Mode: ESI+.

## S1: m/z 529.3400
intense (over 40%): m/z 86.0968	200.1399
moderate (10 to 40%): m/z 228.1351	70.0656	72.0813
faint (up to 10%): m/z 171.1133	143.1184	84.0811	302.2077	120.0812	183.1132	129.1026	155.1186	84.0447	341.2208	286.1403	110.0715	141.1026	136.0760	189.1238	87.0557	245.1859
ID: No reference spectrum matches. No formula scored well. By mass alone: 171.1133 C8H15N2O2+, 155.1186 C8H15N2O+, 143.1184 C7H15N2O+, 129.1026 C6H13N2O+, 120.0812 C8H10N+, 86.0968 C5H12N+, 84.0811 C5H10N+, 84.0447 C4H6NO+, 72.0813 C4H10N+, 70.0656 C4H8N+. Observed at 196 s.

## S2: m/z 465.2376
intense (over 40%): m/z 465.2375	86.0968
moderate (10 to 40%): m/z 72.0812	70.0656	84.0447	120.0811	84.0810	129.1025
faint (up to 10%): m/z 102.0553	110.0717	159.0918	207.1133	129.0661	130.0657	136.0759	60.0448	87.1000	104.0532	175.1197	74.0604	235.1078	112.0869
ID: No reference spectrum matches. No formula scored well. By mass alone: 159.0918 C10H11N2+, 136.0759 C8H10NO+, 130.0657 C9H8N+, 129.1025 C6H13N2O+, 129.0661 C5H9N2O2+, 120.0811 C8H10N+, 110.0717 C5H8N3+, 102.0553 C4H8NO2+, 86.0968 C5H12N+, 84.0810 C5H10N+, 84.0447 C4H6NO+, 72.0812 C4H10N+, 70.0656 C4H8N+, 60.0448 C2H6NO+. Observed at 198 s.

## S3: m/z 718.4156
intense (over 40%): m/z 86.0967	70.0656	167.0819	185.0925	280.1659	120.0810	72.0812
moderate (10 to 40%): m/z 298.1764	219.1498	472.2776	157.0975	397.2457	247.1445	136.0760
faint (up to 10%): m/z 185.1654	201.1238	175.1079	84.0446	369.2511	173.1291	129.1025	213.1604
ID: Ion C35H56N7O9+, likely [M+H]+ of C35H55N7O9; structure open. Observed at 198 s.
Peak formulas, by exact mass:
- 472.2776 C21H38N5O7+
- 369.2511 C18H33N4O4+
- 298.1764 C14H24N3O4+
- 280.1659 C14H22N3O3+
- 247.1445 C14H19N2O2+
- 219.1498 C13H19N2O+
- 213.1604 C11H21N2O2+
- 201.1238 C9H17N2O3+
- 185.1654 C10H21N2O+
- 185.0925 C8H13N2O3+
- 175.1079 C7H15N2O3+
- 173.1291 C8H17N2O2+
- 167.0819 C8H11N2O2+
- 157.0975 C7H13N2O2+
- 136.0760 C8H10NO+
- 129.1025 C6H13N2O+
- 120.0810 C8H10N+
- 86.0967 C5H12N+
- 84.0446 C4H6NO+
- 72.0812 C4H10N+
- 70.0656 C4H8N+

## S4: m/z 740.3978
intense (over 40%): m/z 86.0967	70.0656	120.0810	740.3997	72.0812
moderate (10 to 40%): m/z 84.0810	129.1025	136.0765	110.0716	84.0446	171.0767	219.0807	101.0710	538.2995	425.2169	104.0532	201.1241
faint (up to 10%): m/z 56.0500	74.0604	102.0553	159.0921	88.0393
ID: Tentative composition C35H55N7NaO9+. Another ion of the same compound would help confirm this. Observed at 198 s.
Peak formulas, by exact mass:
- 740.3997 precursor
- 201.1241 C9H17N2O3+
- 171.0767 C7H11N2O3+
- 159.0921 C10H11N2+
- 136.0765 C8H10NO+
- 129.1025 C6H13N2O+
- 120.0810 C8H10N+
- 110.0716 C5H8N3+
- 102.0553 C4H8NO2+
- 101.0710 C4H9N2O+
- 88.0393 C3H6NO2+
- 86.0967 C5H12N+
- 84.0810 C5H10N+
- 84.0446 C4H6NO+
- 74.0604 C3H8NO+
- 72.0812 C4H10N+
- 70.0656 C4H8N+
- 56.0500 C3H6N+

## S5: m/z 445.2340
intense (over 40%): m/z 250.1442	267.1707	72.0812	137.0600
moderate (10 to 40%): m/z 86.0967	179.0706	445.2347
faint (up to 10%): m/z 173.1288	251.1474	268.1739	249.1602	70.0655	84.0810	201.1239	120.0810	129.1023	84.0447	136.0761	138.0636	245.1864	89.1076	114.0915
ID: [M+H]+ of C24H32N2O6; best candidate, uncertain: JBIR-94, COc1cc(CCC(=O)NCCCCNC(=O)CCc2ccc(O)c(OC)c2)ccc1O. Observed at 199 s.
Candidates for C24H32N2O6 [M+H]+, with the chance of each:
- JBIR-94, COc1cc(CCC(=O)NCCCCNC(=O)CCc2ccc(O)c(OC)c2)ccc1O: 69%
- other: 31%
Peak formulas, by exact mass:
- 445.2347 precursor
- 267.1707 C14H23N2O3+ (C10H10O3 lost)
- 250.1442 C14H20NO3+ (C10H13NO3 lost)
- 249.1602 C14H21N2O2+ (C10H12O4 lost)
- 201.1239 C9H17N2O3+
- 179.0706 C10H11O3+
- 173.1288 C8H17N2O2+
- 137.0600 C8H9O2+
- 86.0967 C5H12N+
- 84.0810 C5H10N+
- 72.0812 C4H10N+
- 70.0655 C4H8N+

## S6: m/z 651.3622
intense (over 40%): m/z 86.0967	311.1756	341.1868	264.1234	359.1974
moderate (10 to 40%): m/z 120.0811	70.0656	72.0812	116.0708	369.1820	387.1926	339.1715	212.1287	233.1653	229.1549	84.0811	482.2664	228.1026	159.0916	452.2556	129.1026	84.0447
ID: Tentative composition C32H51N4O10+. Observed at 203 s.
Peak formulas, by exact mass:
- 482.2664 C29H38O6+•
- 452.2556 C28H36O5+•
- 387.1926 C21H27N2O5+
- 369.1820 C21H25N2O4+
- 359.1974 C20H27N2O4+
- 341.1868 C20H25N2O3+
- 339.1715 C20H23N2O3+
- 311.1756 C19H23N2O2+
- 264.1234 C14H18NO4+
- 233.1653 C14H21N2O+
- 229.1549 C11H21N2O3+
- 228.1026 C14H14NO2+
- 212.1287 C11H18NO3+
- 159.0916 C10H11N2+
- 129.1026 C6H13N2O+
- 120.0811 C8H10N+
- 116.0708 C5H10NO2+
- 86.0967 C5H12N+
- 84.0811 C5H10N+
- 84.0447 C4H6NO+
- 72.0812 C4H10N+
- 70.0656 C4H8N+

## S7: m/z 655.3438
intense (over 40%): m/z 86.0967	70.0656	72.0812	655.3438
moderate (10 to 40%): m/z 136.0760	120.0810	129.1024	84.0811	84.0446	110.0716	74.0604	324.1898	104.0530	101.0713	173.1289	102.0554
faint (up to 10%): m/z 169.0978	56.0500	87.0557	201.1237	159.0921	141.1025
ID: Ion C31H48N6NaO8+, likely [M+Na]+ of C31H48N6O8; structure open. Another ion of the same compound would help confirm this. Observed at 203 s.
Peak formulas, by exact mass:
- 655.3438 precursor
- 201.1237 C9H17N2O3+
- 173.1289 C8H17N2O2+
- 169.0978 C8H13N2O2+
- 159.0921 C10H11N2+
- 141.1025 C7H13N2O+
- 136.0760 C8H10NO+
- 129.1024 C6H13N2O+
- 120.0810 C8H10N+
- 110.0716 C5H8N3+
- 102.0554 C4H8NO2+
- 101.0713 C4H9N2O+
- 87.0557 C3H7N2O+
- 86.0967 C5H12N+
- 84.0811 C5H10N+
- 84.0446 C4H6NO+
- 74.0604 C3H8NO+
- 72.0812 C4H10N+
- 70.0656 C4H8N+
- 56.0500 C3H6N+

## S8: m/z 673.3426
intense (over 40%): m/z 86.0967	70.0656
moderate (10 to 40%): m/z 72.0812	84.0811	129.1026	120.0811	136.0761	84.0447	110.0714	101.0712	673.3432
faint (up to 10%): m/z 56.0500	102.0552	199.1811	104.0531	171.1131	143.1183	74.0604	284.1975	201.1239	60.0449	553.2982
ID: Tentative composition C32H50N4NaO10+. A better scan would help confirm this. Observed at 203 s.
Peak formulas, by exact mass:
- 673.3432 precursor
- 284.1975 C14H26N3O3+
- 201.1239 C9H17N2O3+
- 199.1811 C11H23N2O+
- 171.1131 C8H15N2O2+
- 143.1183 C7H15N2O+
- 136.0761 C8H10NO+
- 129.1026 C6H13N2O+
- 120.0811 C8H10N+
- 110.0714 C5H8N3+
- 102.0552 C4H8NO2+
- 101.0712 C4H9N2O+
- 86.0967 C5H12N+
- 84.0811 C5H10N+
- 84.0447 C4H6NO+
- 74.0604 C3H8NO+
- 72.0812 C4H10N+
- 70.0656 C4H8N+
- 60.0449 C2H6NO+
- 56.0500 C3H6N+

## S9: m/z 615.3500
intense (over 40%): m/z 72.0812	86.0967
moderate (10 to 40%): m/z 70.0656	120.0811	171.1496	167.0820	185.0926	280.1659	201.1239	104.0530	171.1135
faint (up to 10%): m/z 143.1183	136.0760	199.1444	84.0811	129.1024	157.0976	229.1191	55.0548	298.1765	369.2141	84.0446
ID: Tentative composition C31H47N6O7+. Observed at 207 s.
Peak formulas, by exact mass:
- 369.2141 C17H29N4O5+
- 298.1765 C14H24N3O4+
- 280.1659 C14H22N3O3+
- 229.1191 C10H17N2O4+
- 201.1239 C9H17N2O3+
- 199.1444 C10H19N2O2+
- 185.0926 C8H13N2O3+
- 171.1496 C9H19N2O+
- 171.1135 C8H15N2O2+
- 167.0820 C8H11N2O2+
- 157.0976 C7H13N2O2+
- 143.1183 C7H15N2O+
- 136.0760 C8H10NO+
- 129.1024 C6H13N2O+
- 120.0811 C8H10N+
- 86.0967 C5H12N+
- 84.0811 C5H10N+
- 84.0446 C4H6NO+
- 72.0812 C4H10N+
- 70.0656 C4H8N+
- 55.0548 C4H7+

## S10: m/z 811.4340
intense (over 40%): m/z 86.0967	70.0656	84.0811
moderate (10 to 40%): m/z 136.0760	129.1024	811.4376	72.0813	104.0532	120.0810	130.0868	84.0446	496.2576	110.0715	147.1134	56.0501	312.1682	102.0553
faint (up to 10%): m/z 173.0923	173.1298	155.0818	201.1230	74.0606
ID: Ion C38H60N8NaO10+, likely [M+Na]+ of C38H60N8O10; structure open. Class: Polypeptides. Another ion of the same compound would help confirm this. Observed at 207 s.
Peak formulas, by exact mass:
- 811.4376 precursor
- 201.1230 C9H17N2O3+
- 173.0923 C7H13N2O3+
- 155.0818 C7H11N2O2+
- 147.1134 C6H15N2O2+
- 136.0760 C8H10NO+
- 130.0868 C6H12NO2+
- 129.1024 C6H13N2O+
- 120.0810 C8H10N+
- 110.0715 C5H8N3+
- 102.0553 C4H8NO2+
- 86.0967 C5H12N+
- 84.0811 C5H10N+
- 84.0446 C4H6NO+
- 74.0606 C3H8NO+
- 72.0813 C4H10N+
- 70.0656 C4H8N+
- 56.0501 C3H6N+

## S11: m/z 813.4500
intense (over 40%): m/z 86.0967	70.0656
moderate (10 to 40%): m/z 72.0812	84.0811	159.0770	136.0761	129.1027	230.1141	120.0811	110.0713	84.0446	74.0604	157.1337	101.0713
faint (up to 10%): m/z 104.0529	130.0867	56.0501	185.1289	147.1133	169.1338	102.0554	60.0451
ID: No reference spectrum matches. No formula scored well. By mass alone: 169.1338 C9H17N2O+, 159.0770 C6H11N2O3+, 157.1337 C8H17N2O+, 147.1133 C6H15N2O2+, 136.0761 C8H10NO+, 130.0867 C6H12NO2+, 129.1027 C6H13N2O+, 120.0811 C8H10N+, 110.0713 C5H8N3+, 102.0554 C4H8NO2+, 101.0713 C4H9N2O+, 86.0967 C5H12N+, 84.0811 C5H10N+, 84.0446 C4H6NO+, 74.0604 C3H8NO+, 72.0812 C4H10N+, 70.0656 C4H8N+, 60.0451 C2H6NO+, 56.0501 C3H6N+. Observed at 210 s.

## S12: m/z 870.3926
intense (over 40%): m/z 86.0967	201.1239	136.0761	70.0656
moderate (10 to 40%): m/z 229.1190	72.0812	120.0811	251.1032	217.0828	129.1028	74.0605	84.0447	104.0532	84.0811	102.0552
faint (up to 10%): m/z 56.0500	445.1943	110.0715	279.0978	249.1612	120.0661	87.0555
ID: Tentative composition C38H60N7O14S+. Observed at 215 s.
Peak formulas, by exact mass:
- 279.0978 C13H15N2O5+
- 251.1032 C12H15N2O4+
- 249.1612 C14H21N2O2+
- 229.1190 C10H17N2O4+
- 201.1239 C9H17N2O3+
- 136.0761 C8H10NO+
- 129.1028 C6H13N2O+
- 120.0811 C8H10N+
- 120.0661 C4H10NO3+
- 110.0715 C5H8N3+
- 104.0532 C4H10NS+
- 102.0552 C4H8NO2+
- 87.0555 C3H7N2O+
- 86.0967 C5H12N+
- 84.0811 C5H10N+
- 84.0447 C4H6NO+
- 74.0605 C3H8NO+
- 72.0812 C4H10N+
- 70.0656 C4H8N+
- 56.0500 C3H6N+

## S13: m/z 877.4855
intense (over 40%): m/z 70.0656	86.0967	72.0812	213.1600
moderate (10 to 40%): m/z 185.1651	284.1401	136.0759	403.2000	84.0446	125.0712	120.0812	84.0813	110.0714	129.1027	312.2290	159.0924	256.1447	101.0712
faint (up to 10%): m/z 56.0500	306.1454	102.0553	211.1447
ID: [M+H]+ of C45H64N8O10; a weak lead is Spinorphin, CC(C)CC(N)C(=O)NC(C(=O)NC(C(=O)NC(Cc1ccc(O)cc1)C(=O)N1CCCC1C(=O)NC(Cc1c[nH]c2ccccc12)C(=O)NC(C(=O)O)C(C)O)C(C)C)C(C)C or something close to it. Class: Polypeptides. Observed at 216 s.
Candidates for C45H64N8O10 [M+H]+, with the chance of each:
- Spinorphin, CC(C)CC(N)C(=O)NC(C(=O)NC(C(=O)NC(Cc1ccc(O)cc1)C(=O)N1CCCC1C(=O)NC(Cc1c[nH]c2ccccc12)C(=O)NC(C(=O)O)C(C)O)C(C)C)C(C)C: 70%
- other: 30%
Peak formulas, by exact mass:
- 312.2290 C16H30N3O3+
- 306.1454 C15H20N3O4+
- 284.1401 C16H18N3O2+
- 256.1447 C15H18N3O+
- 213.1600 C11H21N2O2+
- 211.1447 C11H19N2O2+
- 185.1651 C10H21N2O+
- 159.0924 C10H11N2+
- 136.0759 C8H10NO+
- 129.1027 C6H13N2O+
- 125.0712 C6H9N2O+
- 120.0812 C8H10N+
- 110.0714 C5H8N3+
- 102.0553 C4H8NO2+
- 101.0712 C4H9N2O+
- 86.0967 C5H12N+
- 84.0813 C5H10N+
- 84.0446 C4H6NO+
- 72.0812 C4H10N+
- 70.0656 C4H8N+
- 56.0500 C3H6N+

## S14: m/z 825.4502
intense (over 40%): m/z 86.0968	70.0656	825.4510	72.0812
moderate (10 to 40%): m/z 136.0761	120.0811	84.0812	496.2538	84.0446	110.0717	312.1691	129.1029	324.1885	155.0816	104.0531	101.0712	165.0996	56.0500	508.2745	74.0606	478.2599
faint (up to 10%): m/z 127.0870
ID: Tentative composition C41H61N8O10+. A better scan would help confirm this. Observed at 218 s.
Peak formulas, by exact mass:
- 825.4510 precursor
- 508.2745 C19H38N7O9+
- 478.2599 C29H36NO5+
- 324.1885 C11H26N5O6+
- 155.0816 C7H11N2O2+
- 136.0761 C8H10NO+
- 129.1029 C6H13N2O+
- 127.0870 C6H11N2O+
- 120.0811 C8H10N+
- 110.0717 C5H8N3+
- 101.0712 C4H9N2O+
- 86.0968 C5H12N+
- 84.0812 C5H10N+
- 84.0446 C4H6NO+
- 74.0606 C3H8NO+
- 72.0812 C4H10N+
- 70.0656 C4H8N+
- 56.0500 C3H6N+

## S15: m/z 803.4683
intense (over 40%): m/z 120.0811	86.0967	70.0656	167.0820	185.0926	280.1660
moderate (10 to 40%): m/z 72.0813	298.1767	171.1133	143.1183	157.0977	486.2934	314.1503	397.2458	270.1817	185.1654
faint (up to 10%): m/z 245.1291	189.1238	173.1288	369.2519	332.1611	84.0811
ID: Tentative composition C39H63N8O10+. Observed at 219 s.
Peak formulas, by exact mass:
- 486.2934 C22H40N5O7+
- 332.1611 C17H22N3O4+
- 314.1503 C17H20N3O3+
- 298.1767 C14H24N3O4+
- 280.1660 C14H22N3O3+
- 270.1817 C13H24N3O3+
- 245.1291 C14H17N2O2+
- 189.1238 C8H17N2O3+
- 185.1654 C10H21N2O+
- 185.0926 C8H13N2O3+
- 173.1288 C8H17N2O2+
- 171.1133 C8H15N2O2+
- 167.0820 C8H11N2O2+
- 157.0977 C7H13N2O2+
- 143.1183 C7H15N2O+
- 120.0811 C8H10N+
- 86.0967 C5H12N+
- 84.0811 C5H10N+
- 72.0813 C4H10N+
- 70.0656 C4H8N+

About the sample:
Organism: Mus musculus
Instrument: Q Exactive
Study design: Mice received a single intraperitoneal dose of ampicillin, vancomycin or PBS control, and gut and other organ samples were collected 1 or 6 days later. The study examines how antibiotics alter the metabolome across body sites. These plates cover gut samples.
Extract: methanol-water (1:1)
Method: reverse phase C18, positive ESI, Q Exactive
Title: ABX 3D Mouse Plates 1-16
